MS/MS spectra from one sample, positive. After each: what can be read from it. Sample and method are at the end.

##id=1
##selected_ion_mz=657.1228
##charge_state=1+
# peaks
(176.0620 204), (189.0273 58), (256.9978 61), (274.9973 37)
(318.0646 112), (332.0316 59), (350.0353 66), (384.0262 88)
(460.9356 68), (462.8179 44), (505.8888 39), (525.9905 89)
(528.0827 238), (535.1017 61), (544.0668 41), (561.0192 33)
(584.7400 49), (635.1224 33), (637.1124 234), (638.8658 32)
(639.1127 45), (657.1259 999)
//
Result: Losses from the precursor: H2O to 639.1127, C5H7NO3 to 528.0827. Formula: undetermined. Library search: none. Observed at 2.9 min.

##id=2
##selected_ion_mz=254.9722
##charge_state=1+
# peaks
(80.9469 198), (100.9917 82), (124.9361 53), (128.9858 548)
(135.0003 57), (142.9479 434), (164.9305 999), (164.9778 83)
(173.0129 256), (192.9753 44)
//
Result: Reads as inorganic or metal-containing ion. This scan alone may not settle the call. Observed at 2.0 min.

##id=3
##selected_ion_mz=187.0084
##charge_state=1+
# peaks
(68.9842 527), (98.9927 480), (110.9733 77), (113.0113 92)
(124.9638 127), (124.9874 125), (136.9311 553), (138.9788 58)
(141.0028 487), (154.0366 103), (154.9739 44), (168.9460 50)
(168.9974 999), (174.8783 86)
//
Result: Losses from the precursor: H2O to 168.9974, CH2O2 to 141.0028. Formula: undetermined. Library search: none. Observed at 2.8 min.

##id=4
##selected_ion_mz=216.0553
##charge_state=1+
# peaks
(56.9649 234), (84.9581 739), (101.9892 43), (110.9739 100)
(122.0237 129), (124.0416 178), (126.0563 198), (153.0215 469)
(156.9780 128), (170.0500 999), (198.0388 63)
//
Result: Probably not a sample metabolite as such: calcium adduct ion, CaC7H14NO4+. Observed at 2.9 min.

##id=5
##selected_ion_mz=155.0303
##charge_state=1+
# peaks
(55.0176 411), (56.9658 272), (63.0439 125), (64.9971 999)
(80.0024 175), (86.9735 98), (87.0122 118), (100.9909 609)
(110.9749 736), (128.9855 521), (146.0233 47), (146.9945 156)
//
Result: Formula: undetermined. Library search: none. Observed at 1.9 min.

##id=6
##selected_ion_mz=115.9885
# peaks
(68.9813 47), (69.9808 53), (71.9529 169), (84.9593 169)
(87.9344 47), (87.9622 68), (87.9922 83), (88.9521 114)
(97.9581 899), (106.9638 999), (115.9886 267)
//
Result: Reads as inorganic or metal-containing ion. Observed at 0.3 min.

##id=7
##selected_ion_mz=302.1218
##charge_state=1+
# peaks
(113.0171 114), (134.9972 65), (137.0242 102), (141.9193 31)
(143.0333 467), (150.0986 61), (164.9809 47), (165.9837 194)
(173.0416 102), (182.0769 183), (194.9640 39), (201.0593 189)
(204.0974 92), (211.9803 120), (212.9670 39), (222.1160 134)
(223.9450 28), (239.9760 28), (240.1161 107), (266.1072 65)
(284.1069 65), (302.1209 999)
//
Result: C11H21NNaO7+; most likely C11H21NO7 as [M+Na]+. No structure assigned. Observed at 2.0 min.

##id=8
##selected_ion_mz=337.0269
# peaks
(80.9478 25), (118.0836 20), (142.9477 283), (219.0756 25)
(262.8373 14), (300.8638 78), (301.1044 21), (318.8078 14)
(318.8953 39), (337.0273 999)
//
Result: Reads as inorganic or metal-containing ion. Observed at 1.7 min.

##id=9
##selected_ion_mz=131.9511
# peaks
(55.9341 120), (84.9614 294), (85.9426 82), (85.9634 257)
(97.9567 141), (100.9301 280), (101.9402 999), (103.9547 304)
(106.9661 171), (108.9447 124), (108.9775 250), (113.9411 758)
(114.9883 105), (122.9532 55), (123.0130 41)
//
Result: Reads as inorganic or metal-containing ion. Observed at 1.0 min.

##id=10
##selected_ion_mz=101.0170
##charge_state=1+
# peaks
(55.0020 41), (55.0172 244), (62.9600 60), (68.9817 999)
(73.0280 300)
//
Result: Formula: undetermined. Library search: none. Observed at 2.8 min.

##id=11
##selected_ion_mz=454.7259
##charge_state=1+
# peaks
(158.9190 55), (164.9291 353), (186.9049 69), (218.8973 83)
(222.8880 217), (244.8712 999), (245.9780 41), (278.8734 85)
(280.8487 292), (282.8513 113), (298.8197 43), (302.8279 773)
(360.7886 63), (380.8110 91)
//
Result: Reads as inorganic or metal-containing ion. Observed at 1.4 min.

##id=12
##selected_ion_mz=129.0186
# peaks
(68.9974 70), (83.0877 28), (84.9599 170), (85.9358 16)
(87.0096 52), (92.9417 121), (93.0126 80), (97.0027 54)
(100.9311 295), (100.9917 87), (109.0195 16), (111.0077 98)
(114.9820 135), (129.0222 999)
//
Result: Losses from the precursor: H2O to 111.0077, C2H4O2 to 68.9974. Formula: undetermined. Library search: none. Observed at 2.2 min.

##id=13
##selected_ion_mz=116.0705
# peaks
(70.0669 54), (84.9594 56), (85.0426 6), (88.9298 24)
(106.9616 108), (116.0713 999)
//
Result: The ion is C5H10NO2+. Observed at 2.1 min.

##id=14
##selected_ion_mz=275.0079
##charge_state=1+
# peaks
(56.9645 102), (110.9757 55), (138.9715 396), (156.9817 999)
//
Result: Reads as inorganic or metal-containing ion. Observed at 2.7 min.

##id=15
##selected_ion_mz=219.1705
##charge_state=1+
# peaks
(62.9810 103), (76.0737 50), (84.0815 173) (C5H10N+), (120.9658 180)
(144.1016 999) (C7H14NO2+ (loss of C3H9NO)), (180.9026 77)
//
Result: C10H23N2O3+; most likely C10H22N2O3 as [M+H]+. No structure assigned. Observed at 1.4 min.

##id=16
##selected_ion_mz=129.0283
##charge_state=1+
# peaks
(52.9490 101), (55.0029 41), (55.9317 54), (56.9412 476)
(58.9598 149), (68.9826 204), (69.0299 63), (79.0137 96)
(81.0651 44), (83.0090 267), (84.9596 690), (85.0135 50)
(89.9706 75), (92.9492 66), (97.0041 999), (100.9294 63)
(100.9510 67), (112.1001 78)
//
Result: Reads as inorganic or metal-containing ion. This scan alone may not settle the call. Observed at 0.3 min.

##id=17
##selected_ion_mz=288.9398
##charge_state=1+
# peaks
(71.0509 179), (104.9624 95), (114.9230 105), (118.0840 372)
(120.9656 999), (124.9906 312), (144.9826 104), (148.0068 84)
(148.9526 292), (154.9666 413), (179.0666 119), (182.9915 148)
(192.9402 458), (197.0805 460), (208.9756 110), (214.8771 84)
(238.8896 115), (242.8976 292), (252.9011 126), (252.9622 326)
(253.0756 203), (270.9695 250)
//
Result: Losses from the precursor: HCl to 252.9622, C2H6O to 242.8976. Formula: undetermined. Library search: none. Observed at 2.5 min.

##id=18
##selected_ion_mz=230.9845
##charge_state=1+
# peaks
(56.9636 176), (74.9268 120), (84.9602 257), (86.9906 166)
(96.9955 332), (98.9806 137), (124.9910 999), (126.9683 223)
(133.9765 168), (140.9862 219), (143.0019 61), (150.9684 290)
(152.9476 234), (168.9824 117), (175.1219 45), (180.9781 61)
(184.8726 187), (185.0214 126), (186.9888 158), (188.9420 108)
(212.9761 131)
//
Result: Reads as inorganic or metal-containing ion. This scan alone may not settle the call. Observed at 2.3 min.

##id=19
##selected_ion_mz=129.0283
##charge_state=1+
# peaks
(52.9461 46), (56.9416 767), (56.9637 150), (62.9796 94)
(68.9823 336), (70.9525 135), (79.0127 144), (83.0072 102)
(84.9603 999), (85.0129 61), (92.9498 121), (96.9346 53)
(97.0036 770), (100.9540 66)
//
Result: Reads as inorganic or metal-containing ion. This scan alone may not settle the call. Observed at 0.9 min.

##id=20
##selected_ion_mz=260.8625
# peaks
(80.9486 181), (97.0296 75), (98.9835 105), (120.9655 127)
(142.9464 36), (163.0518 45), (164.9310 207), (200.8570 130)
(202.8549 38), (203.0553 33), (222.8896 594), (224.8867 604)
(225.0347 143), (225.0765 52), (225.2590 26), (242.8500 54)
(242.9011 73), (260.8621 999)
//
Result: Reads as inorganic or metal-containing ion. Observed at 1.5 min.

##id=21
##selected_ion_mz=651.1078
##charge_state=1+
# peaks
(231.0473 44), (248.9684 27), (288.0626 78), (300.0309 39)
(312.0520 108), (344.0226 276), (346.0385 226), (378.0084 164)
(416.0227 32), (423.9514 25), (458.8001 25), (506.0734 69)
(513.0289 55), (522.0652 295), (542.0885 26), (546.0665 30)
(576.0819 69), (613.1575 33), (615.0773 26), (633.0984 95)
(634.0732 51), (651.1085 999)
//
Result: Losses from the precursor: H2O to 633.0984, C5H7NO3 to 522.0652. Formula: undetermined. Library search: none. Observed at 2.9 min.

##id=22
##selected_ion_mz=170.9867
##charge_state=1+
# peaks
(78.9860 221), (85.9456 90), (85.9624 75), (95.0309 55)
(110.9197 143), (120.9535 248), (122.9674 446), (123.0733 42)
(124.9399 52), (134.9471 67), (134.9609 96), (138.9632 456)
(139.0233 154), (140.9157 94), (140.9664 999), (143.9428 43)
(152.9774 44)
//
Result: Reads as inorganic or metal-containing ion. Observed at 1.0 min.

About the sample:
Source: Mus musculus
MS platform: 6545 Q-TOF LC/MS
This injection: extract: chloroform-methanol-water (1:3:1); treatment: ARDS, sham treatment; material: bronchoalveolar lavage fluid; latitude and longitude as deposited: 40.00 N, 83.02 W; health: ARDS
Title: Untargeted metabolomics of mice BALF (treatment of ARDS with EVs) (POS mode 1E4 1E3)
Keywords: BALF, Mouse, ARDS, lung inflammation, Extracellular vesicles
Repository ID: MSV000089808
